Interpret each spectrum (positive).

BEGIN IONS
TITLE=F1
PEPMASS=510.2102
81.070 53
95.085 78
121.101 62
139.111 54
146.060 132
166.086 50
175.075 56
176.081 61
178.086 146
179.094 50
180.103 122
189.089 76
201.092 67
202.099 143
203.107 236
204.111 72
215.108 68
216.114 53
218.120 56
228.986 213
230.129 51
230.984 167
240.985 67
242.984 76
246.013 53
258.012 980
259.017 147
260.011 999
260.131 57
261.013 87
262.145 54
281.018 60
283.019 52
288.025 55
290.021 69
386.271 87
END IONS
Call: Fragments with one fitting formula: 95.085 C7H11+, 81.070 C6H9+. Observed at 392 s.

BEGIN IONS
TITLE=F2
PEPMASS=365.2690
81.069 35 C6H9+
93.068 41
133.100 41 C10H13+
167.104 35
347.259 199 C22H35O3+ loss of H2O
348.260 80
365.270 999 C22H37O4+ precursor
END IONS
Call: Ion formula probably C22H37O4+. (p = 0.72). Observed at 406 s.
Structure candidates for C22H36O4 [M+H]+, most likely first: CCCC12CCCC(O1)C1(C(=O)OC)CCCCCCCCCC2C1=O, p=0.16; other, p=0.84

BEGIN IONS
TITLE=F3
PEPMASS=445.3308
95.086 50 C7H11+
97.100 84
105.070 76 C8H9+
107.086 139 C8H11+
109.101 62 C8H13+
119.085 103 C9H11+
121.102 90 C9H13+
122.107 94
124.120 50
125.060 85 C7H9O2+
125.096 76 C8H13O+
133.102 99 C10H13+
135.118 131 C10H15+
137.059 114 C8H9O2+
146.103 53
147.118 129 C11H15+
149.132 71 C11H17+
159.117 74 C12H15+
161.132 80 C12H17+
165.095 61
173.132 129 C13H17+
183.117 70 C14H15+
187.147 54
199.151 52
239.178 68 C18H23+
255.210 82 C19H27+
283.206 133 C20H27O+
301.216 233 C20H29O2+
302.222 97
329.206 59
388.252 76
445.330 999 C28H45O4+ precursor
END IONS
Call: Ion formula probably C28H45O4+. (p = 0.85). Observed at 422 s.

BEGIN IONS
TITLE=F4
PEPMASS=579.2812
115.036 20
149.020 61
230.993 87
249.004 101
313.281 22
341.051 69 C9H18NaO10S+
353.267 999
354.270 267
355.272 28
576.413 301
577.417 126
579.277 116 C25H48NaO11S+ precursor
END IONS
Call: Likely the lipid SQMG 16:0 (C25H48O11S, [M+Na]+). (p = 0.73). Observed at 427 s.

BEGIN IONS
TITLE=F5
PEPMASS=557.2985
81.070 20
83.087 43 C6H11+
85.100 79 C6H13+
95.085 176 C7H11+
98.986 22
99.117 27
100.076 41
109.028 21
109.102 93 C8H13+
111.044 25
123.119 74
125.131 22
137.132 58 C10H17+
151.148 31
165.165 21
185.163 20
191.003 30
195.001 23
221.226 64 C16H29+
226.193 28
239.238 589 C16H31O+
240.242 73
244.202 52
257.250 93 C16H33O2+
275.261 22
313.274 999 C19H37O3+
314.279 267
315.275 27
331.284 34
421.269 24
422.273 23
554.437 23
555.267 24
555.313 31
END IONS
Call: A weak lead: SQMG 16:0, C25H48O11S, [M+H]+. (p = 0.65). Observed at 427 s.

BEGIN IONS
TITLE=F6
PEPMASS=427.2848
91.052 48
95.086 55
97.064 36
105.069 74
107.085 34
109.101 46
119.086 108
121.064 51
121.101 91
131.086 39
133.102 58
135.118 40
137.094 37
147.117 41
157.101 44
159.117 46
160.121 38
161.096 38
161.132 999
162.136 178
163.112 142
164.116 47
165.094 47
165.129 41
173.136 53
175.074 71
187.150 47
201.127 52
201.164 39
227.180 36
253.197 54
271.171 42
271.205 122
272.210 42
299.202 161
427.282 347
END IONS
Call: Fragments with one fitting formula: 161.132 C12H17+, 133.102 C10H13+, 119.086 C9H11+, 95.086 C7H11+. Observed at 435 s.

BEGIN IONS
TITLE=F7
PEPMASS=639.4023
100.111 92
155.011 139
251.130 62 C14H19O4+
257.246 48 C16H33O2+
291.003 53
297.121 118
313.275 999 C19H37O3+
314.275 172
315.283 48
452.216 63
485.303 103
486.300 61
621.391 111 C40H54NaO4+ loss of H2O
622.388 84
639.403 669 C40H56NaO5+ precursor
END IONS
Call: Likely formula C40H56O5 ([M+Na]+, ion C40H56NaO5+). This scan alone may not settle the call. (p = 0.83). Observed at 445 s.
Structure candidates for C40H56O5 [M+Na]+, most likely first: Fucoxanthinol, CC(C=C=C1C(C)(C)CC(O)CC1(C)O)=CC=CC(C)=CC=CC=C(C)C=CC=C(C)C(=O)CC12OC1(C)CC(O)CC2(C)C, p=0.14; Allenicmytiloxanthin, CC(C=C=C1C(C)(C)CC(O)CC1(C)O)=CC=CC(C)=CC=CC=C(C)C=CC=C(C)C(O)=CC(=O)C1(C)CC(O)CC1(C)C, p=0.03; other, p=0.83

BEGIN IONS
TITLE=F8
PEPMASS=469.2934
98.985 415 H4O4P+
155.010 999 C3H8O5P+
164.921 85
173.020 141 C3H10O6P+
467.317 46
467.350 48
END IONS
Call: A weak lead: LPG O-16:1, C22H45O8P, [M+H]+. (p = 0.69). Observed at 457 s.

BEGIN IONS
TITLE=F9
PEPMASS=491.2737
158.981 49 C3H5NaO4P+
164.921 50
176.992 640 C3H7NaO5P+
177.996 43
195.003 463 C3H9NaO6P+
251.030 734 C6H13NaO7P+
252.028 102
339.292 64 C21H39O3+
399.228 221
400.226 73
417.242 68 C21H38O6P+ loss of CH7NaO2
491.274 999 C22H45NaO8P+ precursor
END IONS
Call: A weak lead: LPG O-16:1, C22H45O8P, [M+Na]+. (p = 0.70). Observed at 459 s.

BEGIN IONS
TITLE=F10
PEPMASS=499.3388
98.985 73 H4O4P+
155.009 111 C3H8O5P+
156.012 39
226.952 36
327.287 92 C20H39O3+
328.292 40
499.340 999 C24H52O8P+ precursor
END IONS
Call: A weak lead: LPG O-18:0, C24H51O8P, [M+H]+. (p = 0.56). Observed at 474 s.

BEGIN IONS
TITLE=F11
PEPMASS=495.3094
81.071 52 C6H9+
95.085 23
98.984 271 H4O4P+
135.116 27
155.010 999 C3H8O5P+
156.016 49
157.014 26
164.920 25
173.022 104 C3H10O6P+
184.888 29
229.046 72 C6H14O7P+
493.280 31
END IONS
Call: Likely formula C24H47O8P ([M+H]+, ion C24H48O8P+). Class: Glycerophospholipids. (p = 0.97). Observed at 476 s.

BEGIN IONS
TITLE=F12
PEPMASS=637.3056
147.117 83 C11H15+
239.049 40
295.110 23
337.024 290
338.028 30
393.087 337 C15H23O8P2+
394.091 55
469.118 72 C21H27O8P2+
525.180 381 C25H35O8P2+
526.184 119
581.242 999 C29H43O8P2+ loss of C4H8
582.247 303
583.249 61
637.306 285 C33H51O8P2+ precursor
END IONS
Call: Ion formula probably C33H51O8P2+. (p = 0.58). Observed at 499 s.

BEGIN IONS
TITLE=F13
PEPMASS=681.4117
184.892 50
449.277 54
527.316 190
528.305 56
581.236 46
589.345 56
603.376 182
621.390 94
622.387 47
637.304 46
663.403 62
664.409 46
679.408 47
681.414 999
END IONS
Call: Ion formula C42H58NaO6+; adduct and structure open. This scan alone may not settle the call. Observed at 506 s.

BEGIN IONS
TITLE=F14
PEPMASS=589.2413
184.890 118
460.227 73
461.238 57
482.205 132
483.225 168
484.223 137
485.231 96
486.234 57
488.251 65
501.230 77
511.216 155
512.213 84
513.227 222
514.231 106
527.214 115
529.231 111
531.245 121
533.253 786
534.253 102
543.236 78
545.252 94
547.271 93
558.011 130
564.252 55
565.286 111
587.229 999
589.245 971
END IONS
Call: Likely formula C35H32N4O5 ([M+H]+, ion C35H33N4O5+). Observed at 523 s.

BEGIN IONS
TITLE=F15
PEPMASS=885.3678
91.053 75
119.085 699 C9H11+
120.088 104
337.032 38
377.058 67
455.102 100
495.136 56
531.130 56
571.162 37
572.178 37
609.271 33
611.197 41
649.210 184
650.215 124
651.226 41
689.239 252 C38H43O8P2+
690.245 158
729.276 63 C41H47O8P2+
767.289 495
768.292 255
769.295 50
807.324 341 C47H53O8P2+ loss of C6H6
808.322 206
809.320 42
885.367 999 C53H59O8P2+ precursor
END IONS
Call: [M+H]+ of C53H58O8P2; best candidate, uncertain: CC(C)(c1ccccc1)c1ccc(OP2(=O)OCC3(CO2)COP(=O)(Oc2ccc(C(C)(C)c4ccccc4)cc2C(C)(C)c2ccccc2)OC3)c(C(C)(C)c2ccccc2)c1. (p = 0.55). Observed at 562 s.
Structure candidates for C53H58O8P2 [M+H]+, most likely first: CC(C)(c1ccccc1)c1ccc(OP2(=O)OCC3(CO2)COP(=O)(Oc2ccc(C(C)(C)c4ccccc4)cc2C(C)(C)c2ccccc2)OC3)c(C(C)(C)c2ccccc2)c1, p=0.55; other, p=0.45

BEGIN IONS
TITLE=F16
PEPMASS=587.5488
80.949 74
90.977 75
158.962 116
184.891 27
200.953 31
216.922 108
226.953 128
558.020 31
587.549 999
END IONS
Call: Reads as inorganic or metal-containing ion. (p = 0.80). Observed at 637 s.

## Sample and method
Organism: Kyphosus
Acquired on: maXis
Run details: gut section: midgut 4; extract: 50% MeOH/H2O; method: polar C18, ESI positive, DDA, maXis HD; material: gut digesta
Project: Fishgut Samples from Kona June 2019
